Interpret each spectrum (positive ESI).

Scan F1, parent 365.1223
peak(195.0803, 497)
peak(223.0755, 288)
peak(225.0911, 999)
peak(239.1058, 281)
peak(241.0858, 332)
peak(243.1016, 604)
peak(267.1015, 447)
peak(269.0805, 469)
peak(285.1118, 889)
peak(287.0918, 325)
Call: Ion formula probably C18H21O8+. (p = 0.59). Observed at 135 s.
Peak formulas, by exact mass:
  287.0918: C16H15O5+ (loss of C2H6O3)
  285.1118: C17H17O4+ (loss of CH4O4)
  269.0805: C16H13O4+ (loss of C2H8O4)
  267.1015: C17H15O3+ (loss of CH6O5)
  243.1016: C15H15O3+ (loss of C3H6O5)
  241.0858: C15H13O3+ (loss of C3H8O5)
  239.1058: C16H15O2+ (loss of C2H6O6)
  225.0911: C15H13O2+ (loss of C3H8O6)
  223.0755: C15H11O2+ (loss of C3H10O6)
  195.0803: C14H11O+ (loss of C4H10O7)

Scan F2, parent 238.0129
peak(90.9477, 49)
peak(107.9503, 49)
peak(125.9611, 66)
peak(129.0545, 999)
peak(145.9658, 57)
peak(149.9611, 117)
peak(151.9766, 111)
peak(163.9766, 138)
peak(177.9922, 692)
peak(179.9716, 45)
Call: Reads as inorganic or metal-containing ion. (p = 0.80). Observed at 133 s.

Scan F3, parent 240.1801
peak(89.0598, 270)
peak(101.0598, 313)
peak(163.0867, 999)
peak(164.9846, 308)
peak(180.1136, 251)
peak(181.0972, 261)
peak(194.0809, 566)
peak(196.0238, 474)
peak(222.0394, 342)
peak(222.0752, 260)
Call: Ion formula probably C10H26NO5+. This scan alone may not settle the call. Some main peaks are unassigned, so the spectrum may be mixed. Observed at 135 s.

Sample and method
Sample origin: Ovis aries
Acquired on: Q Exactive
Extract: 50% methanol
Method: LC-MS/MS, Q Exactive, DDA
Material: feces
Study: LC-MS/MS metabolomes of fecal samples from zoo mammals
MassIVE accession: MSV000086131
